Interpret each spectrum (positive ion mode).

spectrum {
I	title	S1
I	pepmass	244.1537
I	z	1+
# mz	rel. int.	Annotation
70.065	100.0	C4H8N+
87.044	20.7	C4H7O2+
95.049	9.5	C6H7O+
99.044	11.5	C5H7O2+
112.087	86.3
113.034	9.5
125.060	12.8	C7H9O2+
153.055	37.7
156.102	17.0	C8H14NO2+ loss of C4H8O2
174.112	24.0	C8H16NO3+ loss of C4H6O
186.113	13.5	C9H16NO3+ loss of C3H6O
217.038	15.3
226.143	26.1	C12H20NO3+ loss of H2O
244.154	84.1	precursor
}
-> Best ion formula, uncertain: C12H22NO4+. RT = 0.4 min

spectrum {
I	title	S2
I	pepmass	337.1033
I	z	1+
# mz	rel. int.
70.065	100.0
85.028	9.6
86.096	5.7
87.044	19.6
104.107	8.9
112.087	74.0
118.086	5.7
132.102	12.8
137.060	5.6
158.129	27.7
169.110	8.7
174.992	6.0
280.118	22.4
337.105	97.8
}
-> Fragments with one fitting formula: 118.086 C5H12NO2+, 104.107 C5H14NO+, 87.044 C4H7O2+, 86.096 C5H12N+, 85.028 C4H5O2+, 70.065 C4H8N+. Possible markers: 70.065 (proline immonium). RT = 0.4 min

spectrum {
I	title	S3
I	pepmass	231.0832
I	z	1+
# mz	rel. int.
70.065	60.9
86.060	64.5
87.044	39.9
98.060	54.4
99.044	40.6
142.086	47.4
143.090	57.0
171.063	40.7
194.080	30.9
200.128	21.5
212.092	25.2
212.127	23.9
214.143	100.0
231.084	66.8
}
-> Neutral losses: C2H4O2 to 171.063. Fragments with one fitting formula: 87.044 C4H7O2+. RT = 0.4 min

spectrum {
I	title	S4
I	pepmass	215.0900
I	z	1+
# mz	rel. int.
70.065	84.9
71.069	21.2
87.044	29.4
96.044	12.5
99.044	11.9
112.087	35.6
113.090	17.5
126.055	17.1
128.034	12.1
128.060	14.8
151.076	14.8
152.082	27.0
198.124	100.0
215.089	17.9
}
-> Fragments with one fitting formula: 87.044 C4H7O2+, 70.065 C4H8N+. Possible markers: 70.065 (proline immonium). RT = 0.4 min

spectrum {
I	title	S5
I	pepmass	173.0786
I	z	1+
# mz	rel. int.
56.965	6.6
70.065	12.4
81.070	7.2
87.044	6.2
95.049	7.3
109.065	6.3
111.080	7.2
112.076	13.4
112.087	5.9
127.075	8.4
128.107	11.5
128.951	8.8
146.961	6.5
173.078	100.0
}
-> Fragments with one fitting formula: 70.065 C4H8N+. Possible markers: 70.065 (proline immonium). RT = 0.4 min

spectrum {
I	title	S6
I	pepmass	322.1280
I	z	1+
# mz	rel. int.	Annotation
69.034	5.9	C4H5O+
85.028	18.9	C4H5O2+
87.044	4.8	C4H7O2+
97.028	8.6	C5H5O2+
99.044	4.3	C5H7O2+
109.028	9.7	C6H5O2+
110.032	6.3
141.055	10.0	C7H9O3+
142.066	24.7
143.072	4.9
144.081	14.2	C10H10N+
160.076	76.3	C10H10NO+
161.079	7.5
322.128	100.0	precursor
}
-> Ion C16H20NO6+, likely [M+H]+ of C16H19NO6; structure open. RT = 0.4 min

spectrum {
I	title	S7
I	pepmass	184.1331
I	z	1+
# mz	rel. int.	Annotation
70.065	4.6	C4H8N+
87.044	13.0	C4H7O2+ loss of C6H11N
95.049	8.5	C6H7O+ loss of C4H11NO
97.065	3.5	C6H9O+ loss of C4H9NO
98.060	44.7	C5H8NO+ loss of C5H10O
98.096	4.4	C6H12N+ loss of C4H6O2
99.044	3.8	C5H7O2+ loss of C5H11N
113.964	3.0
116.071	83.3	C5H10NO2+ loss of C5H8
117.074	4.2
121.065	2.8
123.044	5.2
125.060	5.6	C7H9O2+ loss of C3H9N
184.133	100.0	precursor
}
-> Ion C10H18NO2+, likely [M+H]+ of C10H17NO2; structure open. RT = 0.4 min

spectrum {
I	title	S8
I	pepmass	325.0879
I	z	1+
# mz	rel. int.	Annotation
85.029	6.5	C4H5O2+
97.029	3.9	C5H5O2+
99.044	4.8	C5H7O2+
104.107	4.7
123.044	3.3	C7H7O2+
127.039	4.3	C6H7O3+
141.054	3.4	C7H9O3+
145.049	2.8	C6H9O4+
183.012	2.9	C4H7O8+
184.074	5.7	C9H12O4+•
185.042	2.2	C6H10NaO5+
192.077	23.0
193.080	3.7
325.089	100.0	precursor
}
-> Best ion formula, uncertain: C13H18NaO8+. RT = 0.4 min

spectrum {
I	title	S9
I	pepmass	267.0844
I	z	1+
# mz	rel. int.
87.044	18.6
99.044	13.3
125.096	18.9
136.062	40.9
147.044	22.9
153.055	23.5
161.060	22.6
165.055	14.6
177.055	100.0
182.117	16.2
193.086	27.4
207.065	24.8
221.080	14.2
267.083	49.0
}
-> Neutral losses: CH2O2 to 221.080, C2H4O2 to 207.065. Fragments with one fitting formula: 87.044 C4H7O2+. RT = 0.4 min

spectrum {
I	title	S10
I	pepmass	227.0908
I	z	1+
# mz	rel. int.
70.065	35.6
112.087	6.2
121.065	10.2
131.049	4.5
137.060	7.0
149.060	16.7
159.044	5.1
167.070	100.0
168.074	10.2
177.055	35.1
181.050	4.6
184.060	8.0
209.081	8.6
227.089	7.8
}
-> Neutral losses: C2H4O2 to 167.070. Fragments with one fitting formula: 70.065 C4H8N+. Possible markers: 70.065 (proline immonium). RT = 0.5 min

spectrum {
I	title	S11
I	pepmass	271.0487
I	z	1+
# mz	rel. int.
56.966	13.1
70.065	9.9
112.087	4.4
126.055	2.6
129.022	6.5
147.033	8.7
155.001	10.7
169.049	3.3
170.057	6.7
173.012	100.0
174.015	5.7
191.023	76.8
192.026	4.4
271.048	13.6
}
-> Likely metal adduct ion. RT = 0.5 min

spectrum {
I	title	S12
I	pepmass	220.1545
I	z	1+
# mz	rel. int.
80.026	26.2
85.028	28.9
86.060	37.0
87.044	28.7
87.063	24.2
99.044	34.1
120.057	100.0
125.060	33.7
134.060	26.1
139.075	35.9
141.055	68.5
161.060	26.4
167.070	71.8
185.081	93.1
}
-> Fragments with one fitting formula: 87.044 C4H7O2+, 86.060 C4H8NO+. RT = 0.5 min

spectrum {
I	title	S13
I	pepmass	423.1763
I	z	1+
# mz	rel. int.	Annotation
85.028	4.5	C4H5O2+
87.044	10.5	C4H7O2+
123.044	4.8	C7H7O2+
126.055	22.8	C6H8NO2+
139.039	8.6	C7H7O3+
165.055	4.3	C9H9O3+
167.071	4.3	C9H11O3+
179.070	29.1	C10H11O3+
180.073	5.0
197.080	7.6	C10H13O4+
212.092	100.0	C10H14NO4+
213.095	12.9
225.076	15.8	C11H13O5+
243.086	6.3	C11H15O6+
}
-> Best ion formula, uncertain: C20H27N2O8+. RT = 0.5 min

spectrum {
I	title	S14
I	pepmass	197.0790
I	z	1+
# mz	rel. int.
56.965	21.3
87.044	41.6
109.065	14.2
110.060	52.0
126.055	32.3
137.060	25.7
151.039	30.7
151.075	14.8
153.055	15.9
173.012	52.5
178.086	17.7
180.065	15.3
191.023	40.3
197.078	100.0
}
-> Fragments with one fitting formula: 87.044 C4H7O2+. RT = 0.5 min

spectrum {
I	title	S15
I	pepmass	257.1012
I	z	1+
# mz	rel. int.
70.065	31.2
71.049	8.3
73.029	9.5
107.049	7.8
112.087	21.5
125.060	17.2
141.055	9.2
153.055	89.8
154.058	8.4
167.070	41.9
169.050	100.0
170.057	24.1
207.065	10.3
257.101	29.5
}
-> Neutral losses: C5H8O4 to 125.060. Fragments with one fitting formula: 73.029 C3H5O2+, 70.065 C4H8N+. Possible markers: 70.065 (proline immonium). RT = 0.5 min

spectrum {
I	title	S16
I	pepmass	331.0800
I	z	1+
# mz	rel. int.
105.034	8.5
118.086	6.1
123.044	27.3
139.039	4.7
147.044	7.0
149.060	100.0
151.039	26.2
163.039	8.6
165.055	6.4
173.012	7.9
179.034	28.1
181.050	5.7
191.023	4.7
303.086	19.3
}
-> Neutral losses: CO to 303.086. Fragments with one fitting formula: 118.086 C5H12NO2+. RT = 0.5 min

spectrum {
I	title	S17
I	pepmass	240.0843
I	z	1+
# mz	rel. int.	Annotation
59.050	27.9	C3H7O+
70.065	81.6	C4H8N+
87.044	38.5	C4H7O2+
89.060	23.9	C4H9O2+
99.044	27.9	C5H7O2+
105.034	49.7	C7H5O+
112.087	60.1
125.096	43.9
129.113	24.5
163.075	45.6
181.049	35.2	C9H9O4+ loss of H6NNaO
195.123	28.0
222.074	38.3	C9H13NNaO4+ loss of H2O
240.084	100.0	precursor
}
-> Ion C9H15NNaO5+, likely [M+Na]+ of C9H15NO5; structure open. This ion alone may not settle the call. RT = 0.5 min

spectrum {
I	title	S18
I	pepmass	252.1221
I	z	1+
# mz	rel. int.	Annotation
59.050	9.8	C3H7O+
70.065	18.7	C4H8N+
81.070	7.7	C6H9+
83.049	9.6	C5H7O+
87.044	24.5	C4H7O2+
95.049	8.3	C6H7O+
97.065	8.1	C6H9O+
99.044	11.2	C5H7O2+
112.087	8.3
151.039	7.7	C8H7O3+
166.086	42.1	C9H12NO2+ loss of C4H6O2
168.011	7.1
173.013	8.6
252.123	100.0	precursor
}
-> Ion C13H18NO4+, likely [M+H]+ of C13H17NO4; structure open. RT = 0.5 min

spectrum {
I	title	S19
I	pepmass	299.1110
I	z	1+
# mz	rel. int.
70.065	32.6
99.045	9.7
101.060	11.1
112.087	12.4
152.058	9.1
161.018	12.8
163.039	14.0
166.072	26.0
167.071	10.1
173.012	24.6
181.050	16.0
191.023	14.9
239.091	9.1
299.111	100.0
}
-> Neutral losses: C2H4O2 to 239.091. Fragments with one fitting formula: 101.060 C5H9O2+, 99.045 C5H7O2+, 70.065 C4H8N+. Possible markers: 70.065 (proline immonium). RT = 0.5 min

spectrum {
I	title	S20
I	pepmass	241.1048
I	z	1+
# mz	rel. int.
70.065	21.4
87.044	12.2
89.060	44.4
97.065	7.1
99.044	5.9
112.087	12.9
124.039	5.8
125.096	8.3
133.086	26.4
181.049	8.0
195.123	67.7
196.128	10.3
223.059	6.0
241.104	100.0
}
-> Fragments with one fitting formula: 89.060 C4H9O2+, 87.044 C4H7O2+, 70.065 C4H8N+. Possible markers: 89.060 (polyethylene glycol unit), 70.065 (proline immonium). RT = 0.5 min

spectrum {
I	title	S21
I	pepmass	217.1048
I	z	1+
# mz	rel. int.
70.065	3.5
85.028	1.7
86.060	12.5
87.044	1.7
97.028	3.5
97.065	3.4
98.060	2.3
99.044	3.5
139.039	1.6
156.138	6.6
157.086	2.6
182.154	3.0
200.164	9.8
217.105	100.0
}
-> Fragments with one fitting formula: 86.060 C4H8NO+, 70.065 C4H8N+. Possible markers: 70.065 (proline immonium). RT = 0.5 min

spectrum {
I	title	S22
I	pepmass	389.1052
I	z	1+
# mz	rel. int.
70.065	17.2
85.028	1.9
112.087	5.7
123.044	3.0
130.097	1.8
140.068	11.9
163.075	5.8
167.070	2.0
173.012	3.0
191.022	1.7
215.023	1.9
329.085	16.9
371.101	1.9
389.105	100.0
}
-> Neutral losses: C2H4O2 to 329.085. Fragments with one fitting formula: 130.097 C5H12N3O+, 85.028 C4H5O2+, 70.065 C4H8N+. Possible markers: 70.065 (proline immonium). RT = 0.5 min

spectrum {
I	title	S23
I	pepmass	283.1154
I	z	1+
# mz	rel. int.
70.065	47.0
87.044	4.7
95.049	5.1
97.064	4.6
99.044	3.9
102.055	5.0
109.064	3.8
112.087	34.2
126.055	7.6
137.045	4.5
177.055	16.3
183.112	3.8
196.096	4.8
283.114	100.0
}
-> Fragments with one fitting formula: 102.055 C4H8NO2+, 87.044 C4H7O2+, 70.065 C4H8N+. Possible markers: 70.065 (proline immonium). RT = 0.5 min

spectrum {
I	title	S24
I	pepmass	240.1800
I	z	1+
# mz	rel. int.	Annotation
70.065	12.0
87.044	4.2	C4H7O2+
89.060	66.3	C4H9O2+
105.033	6.7
107.070	7.0	C4H11O3+ from *OCCOCCO
112.087	8.5
133.086	34.8
151.096	5.9	C6H15O4+ from *OCCOCCOCCO
163.075	6.3
177.112	6.6	C8H17O4+ loss of C2H9NO
179.068	3.9
195.123	100.0	C8H19O5+ loss of C2H7N
196.125	9.1
223.059	3.6
}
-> Likely 3,6,9,12-Tetraoxatetradecan-1-ol, CCOCCOCCOCCOCCO (C10H22O5, [M+NH4]+). Likely class: Organooxygen compounds. RT = 0.5 min.
Possible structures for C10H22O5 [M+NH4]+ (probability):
  0.71 3,6,9,12-Tetraoxatetradecan-1-ol, CCOCCOCCOCCOCCO
  0.29 none of these

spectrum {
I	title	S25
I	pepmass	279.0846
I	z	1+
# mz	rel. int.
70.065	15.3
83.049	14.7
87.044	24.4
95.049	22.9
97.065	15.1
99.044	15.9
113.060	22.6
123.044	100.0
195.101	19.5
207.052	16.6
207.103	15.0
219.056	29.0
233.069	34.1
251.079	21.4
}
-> Fragments with one fitting formula: 87.044 C4H7O2+, 83.049 C5H7O+, 70.065 C4H8N+. Possible markers: 70.065 (proline immonium). RT = 0.5 min

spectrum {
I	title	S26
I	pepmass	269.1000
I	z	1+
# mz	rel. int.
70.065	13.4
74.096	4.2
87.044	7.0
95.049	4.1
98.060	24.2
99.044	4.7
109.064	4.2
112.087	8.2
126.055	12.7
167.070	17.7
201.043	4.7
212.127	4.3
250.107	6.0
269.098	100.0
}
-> Fragments with one fitting formula: 87.044 C4H7O2+, 74.096 C4H12N+, 70.065 C4H8N+. Possible markers: 70.065 (proline immonium). RT = 0.5 min

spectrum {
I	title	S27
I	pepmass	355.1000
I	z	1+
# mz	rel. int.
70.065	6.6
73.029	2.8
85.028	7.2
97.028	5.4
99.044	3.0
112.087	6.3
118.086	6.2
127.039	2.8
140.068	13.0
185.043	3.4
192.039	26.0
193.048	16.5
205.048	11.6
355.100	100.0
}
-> Neutral losses: C6H10O5 to 193.048. Fragments with one fitting formula: 118.086 C5H12NO2+, 85.028 C4H5O2+, 73.029 C3H5O2+, 70.065 C4H8N+. Possible markers: 70.065 (proline immonium). RT = 0.5 min

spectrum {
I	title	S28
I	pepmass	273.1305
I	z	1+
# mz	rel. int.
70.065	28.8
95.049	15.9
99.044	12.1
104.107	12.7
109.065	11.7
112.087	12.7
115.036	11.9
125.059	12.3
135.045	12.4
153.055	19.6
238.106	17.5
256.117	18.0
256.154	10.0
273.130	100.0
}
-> Fragments with one fitting formula: 104.107 C5H14NO+, 70.065 C4H8N+. Possible markers: 104.107 (choline), 70.065 (proline immonium). RT = 0.5 min

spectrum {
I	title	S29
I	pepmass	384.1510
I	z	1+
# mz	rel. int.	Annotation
69.034	23.3	C4H5O+
70.065	24.3
85.029	22.4	C4H5O2+
97.028	95.9	C5H5O2+
112.087	16.9
115.039	100.0	C5H7O3+
127.039	16.5	C6H7O3+
140.068	13.2
157.050	62.5	C7H9O4+
175.060	45.1	C7H11O5+
211.058	11.2
237.028	5.1
252.073	10.1	C8H14NO8+
275.090	6.1
}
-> Best ion formula, uncertain: C14H26NO11+. A better scan would help confirm this. RT = 0.5 min

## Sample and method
Organism or sample type: Homo sapiens
Instrument: Q Exactive
Sample: extract: ethanol-water (9:1); material: oral cavity swab; time: day 4; method: C18 reverse phase, positive ESI, Q Exactive
